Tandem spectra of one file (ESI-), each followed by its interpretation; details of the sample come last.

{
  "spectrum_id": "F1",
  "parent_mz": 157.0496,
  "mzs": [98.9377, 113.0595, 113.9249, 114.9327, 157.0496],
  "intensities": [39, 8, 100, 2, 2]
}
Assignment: Likely inorganic or metal-containing ion. Confidence 0.80. The spectrum may be mixed. RT = 22.4 min Collision energy 21.5.

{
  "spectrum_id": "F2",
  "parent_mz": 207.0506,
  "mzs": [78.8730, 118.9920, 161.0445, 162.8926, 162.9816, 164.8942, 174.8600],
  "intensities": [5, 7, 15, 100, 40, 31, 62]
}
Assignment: Likely inorganic or metal-containing ion. Confidence 0.80. The spectrum may be mixed. RT = 22.4 min Collision energy 21.5.

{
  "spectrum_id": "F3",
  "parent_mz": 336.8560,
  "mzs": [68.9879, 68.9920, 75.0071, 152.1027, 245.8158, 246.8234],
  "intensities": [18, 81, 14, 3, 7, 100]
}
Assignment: Likely inorganic or metal-containing ion. This scan alone may not settle the call. Confidence 0.78. RT = 22.4 min Collision energy 21.5.

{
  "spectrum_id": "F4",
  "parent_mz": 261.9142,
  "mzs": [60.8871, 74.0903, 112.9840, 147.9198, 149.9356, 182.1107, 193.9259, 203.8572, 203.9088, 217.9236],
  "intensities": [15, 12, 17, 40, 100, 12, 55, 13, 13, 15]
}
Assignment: Likely inorganic or metal-containing ion. Confidence 0.80. RT = 22.4 min Collision energy 21.5.

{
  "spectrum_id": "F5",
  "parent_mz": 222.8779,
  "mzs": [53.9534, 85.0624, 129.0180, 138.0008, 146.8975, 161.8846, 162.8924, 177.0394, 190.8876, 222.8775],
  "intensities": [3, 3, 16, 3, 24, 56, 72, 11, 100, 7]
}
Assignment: Likely inorganic or metal-containing ion. Confidence 0.80. RT = 22.4 min Collision energy 21.5.

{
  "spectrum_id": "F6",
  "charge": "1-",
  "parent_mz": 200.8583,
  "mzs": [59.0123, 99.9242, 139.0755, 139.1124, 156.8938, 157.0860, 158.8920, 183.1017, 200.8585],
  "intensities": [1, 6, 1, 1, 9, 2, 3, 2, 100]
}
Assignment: Likely inorganic or metal-containing ion. Confidence 0.80. RT = 22.4 min Collision energy 21.5.

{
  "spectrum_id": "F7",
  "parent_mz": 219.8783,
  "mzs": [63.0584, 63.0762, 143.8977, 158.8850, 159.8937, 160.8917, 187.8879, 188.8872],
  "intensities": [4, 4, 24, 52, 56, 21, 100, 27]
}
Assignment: Likely inorganic or metal-containing ion. Confidence 0.80. RT = 22.4 min Collision energy 21.5.

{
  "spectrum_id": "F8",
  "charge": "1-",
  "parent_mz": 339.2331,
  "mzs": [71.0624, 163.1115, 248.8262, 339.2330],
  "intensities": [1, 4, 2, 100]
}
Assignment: Tentative composition C23H31O2-. RT = 22.4 min Collision energy 21.5.

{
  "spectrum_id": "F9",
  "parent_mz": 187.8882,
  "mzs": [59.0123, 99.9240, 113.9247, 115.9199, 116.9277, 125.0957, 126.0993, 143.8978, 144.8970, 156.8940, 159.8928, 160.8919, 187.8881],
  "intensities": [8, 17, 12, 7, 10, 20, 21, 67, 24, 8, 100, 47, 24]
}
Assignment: Likely inorganic or metal-containing ion. Confidence 0.80. RT = 22.4 min Collision energy 21.5.

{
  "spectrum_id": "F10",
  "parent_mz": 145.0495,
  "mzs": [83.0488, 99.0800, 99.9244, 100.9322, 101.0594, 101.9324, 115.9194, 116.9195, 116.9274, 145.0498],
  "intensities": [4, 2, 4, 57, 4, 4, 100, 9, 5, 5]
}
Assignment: Likely inorganic or metal-containing ion. Confidence 0.80. The spectrum may be mixed. RT = 22.4 min Collision energy 21.5.

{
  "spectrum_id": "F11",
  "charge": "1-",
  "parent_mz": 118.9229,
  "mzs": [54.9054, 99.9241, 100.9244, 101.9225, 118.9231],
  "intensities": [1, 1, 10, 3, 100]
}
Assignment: Likely inorganic or metal-containing ion. Confidence 0.80. The spectrum may be mixed. RT = 22.4 min Collision energy 21.5.

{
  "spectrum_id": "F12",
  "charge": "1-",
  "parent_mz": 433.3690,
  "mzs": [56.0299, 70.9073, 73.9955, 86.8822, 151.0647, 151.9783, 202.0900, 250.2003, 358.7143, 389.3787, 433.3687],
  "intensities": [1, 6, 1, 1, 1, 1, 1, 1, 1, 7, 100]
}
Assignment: Tentative composition C28H49O3-. RT = 22.4 min Collision energy 21.5.

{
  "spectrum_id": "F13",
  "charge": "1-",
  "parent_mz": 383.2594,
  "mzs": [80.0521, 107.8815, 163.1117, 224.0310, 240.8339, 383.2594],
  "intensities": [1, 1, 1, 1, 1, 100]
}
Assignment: The ion is C25H35O3-. This scan alone may not settle the call. RT = 22.4 min Collision energy 21.5.

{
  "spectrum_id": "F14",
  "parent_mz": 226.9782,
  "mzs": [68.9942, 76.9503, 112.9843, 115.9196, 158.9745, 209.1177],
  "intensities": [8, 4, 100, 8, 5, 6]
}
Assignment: Likely inorganic or metal-containing ion. This scan alone may not settle the call. Confidence 0.78. RT = 22.4 min Collision energy 21.5.

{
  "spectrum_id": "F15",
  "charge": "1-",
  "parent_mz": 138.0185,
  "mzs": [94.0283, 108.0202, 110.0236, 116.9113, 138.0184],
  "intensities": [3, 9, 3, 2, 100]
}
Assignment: Likely inorganic or metal-containing ion. This scan alone may not settle the call. Confidence 0.78. RT = 22.4 min Collision energy 21.5.

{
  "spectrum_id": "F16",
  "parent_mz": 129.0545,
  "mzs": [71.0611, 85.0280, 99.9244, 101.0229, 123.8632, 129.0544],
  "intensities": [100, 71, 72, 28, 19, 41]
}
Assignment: No annotation. The spectrum may be mixed. RT = 22.4 min Collision energy 21.5.

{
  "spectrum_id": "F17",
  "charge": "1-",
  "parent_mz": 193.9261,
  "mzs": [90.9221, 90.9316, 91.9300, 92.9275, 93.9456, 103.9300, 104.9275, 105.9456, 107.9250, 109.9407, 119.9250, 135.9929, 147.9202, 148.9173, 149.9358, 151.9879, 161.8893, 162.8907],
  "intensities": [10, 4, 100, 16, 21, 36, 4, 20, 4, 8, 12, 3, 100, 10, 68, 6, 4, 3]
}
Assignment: Likely inorganic or metal-containing ion. Confidence 0.80. RT = 22.4 min Collision energy 21.5.

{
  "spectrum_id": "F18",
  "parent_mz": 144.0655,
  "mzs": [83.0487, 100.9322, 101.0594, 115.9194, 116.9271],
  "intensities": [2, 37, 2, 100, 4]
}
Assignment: Likely inorganic or metal-containing ion. Confidence 0.80. RT = 22.4 min Collision energy 21.5.

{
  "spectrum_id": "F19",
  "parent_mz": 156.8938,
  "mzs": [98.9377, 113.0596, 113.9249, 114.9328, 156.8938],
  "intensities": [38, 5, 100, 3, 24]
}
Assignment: Likely inorganic or metal-containing ion. Confidence 0.80. The spectrum may be mixed. RT = 22.4 min Collision energy 21.5.

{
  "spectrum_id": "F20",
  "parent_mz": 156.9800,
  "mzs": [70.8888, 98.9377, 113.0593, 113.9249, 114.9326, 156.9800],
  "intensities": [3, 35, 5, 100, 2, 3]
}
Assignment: Likely inorganic or metal-containing ion. Confidence 0.80. RT = 22.4 min Collision energy 21.5.

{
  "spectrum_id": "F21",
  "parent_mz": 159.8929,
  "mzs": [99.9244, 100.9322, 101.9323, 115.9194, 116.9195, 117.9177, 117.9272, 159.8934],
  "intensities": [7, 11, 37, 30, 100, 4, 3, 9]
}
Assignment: Likely inorganic or metal-containing ion. Confidence 0.80. The spectrum may be mixed. RT = 22.4 min Collision energy 21.5.

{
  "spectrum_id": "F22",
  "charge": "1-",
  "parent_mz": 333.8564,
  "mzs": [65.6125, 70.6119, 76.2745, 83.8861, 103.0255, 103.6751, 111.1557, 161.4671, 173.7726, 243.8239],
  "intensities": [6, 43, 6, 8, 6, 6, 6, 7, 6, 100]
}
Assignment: Likely inorganic or metal-containing ion. This scan alone may not settle the call. Confidence 0.78. RT = 22.4 min Collision energy 21.5.

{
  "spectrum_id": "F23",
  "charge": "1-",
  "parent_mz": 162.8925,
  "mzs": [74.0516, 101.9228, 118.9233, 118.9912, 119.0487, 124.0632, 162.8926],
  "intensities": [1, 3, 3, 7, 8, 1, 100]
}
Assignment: Likely inorganic or metal-containing ion. This scan alone may not settle the call. Confidence 0.78. RT = 22.4 min Collision energy 21.5.

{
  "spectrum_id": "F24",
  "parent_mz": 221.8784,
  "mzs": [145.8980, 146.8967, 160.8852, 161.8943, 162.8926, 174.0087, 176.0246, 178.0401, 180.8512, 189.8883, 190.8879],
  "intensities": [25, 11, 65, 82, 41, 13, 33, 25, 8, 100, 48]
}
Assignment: Likely inorganic or metal-containing ion. Confidence 0.80. RT = 22.4 min Collision energy 21.5.

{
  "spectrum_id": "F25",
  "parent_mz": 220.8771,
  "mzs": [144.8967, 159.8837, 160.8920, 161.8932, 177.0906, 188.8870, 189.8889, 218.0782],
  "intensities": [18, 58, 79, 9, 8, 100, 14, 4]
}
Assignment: Likely inorganic or metal-containing ion. Confidence 0.80. RT = 22.4 min Collision energy 21.5.

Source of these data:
Organism: Solanum lycopersicum
MS platform: Thermo Q Exactive Plus Orbitrap
Preparation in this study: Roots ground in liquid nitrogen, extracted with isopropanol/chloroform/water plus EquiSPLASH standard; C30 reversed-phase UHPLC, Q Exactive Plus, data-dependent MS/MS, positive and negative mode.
This injection: material: roots; treatment: hypoxia (48 h waterlogging); method: C30 reversed phase, negative mode; extract: isopropanol/chloroform/methanol lipid extraction; strain: Moneymaker
Study: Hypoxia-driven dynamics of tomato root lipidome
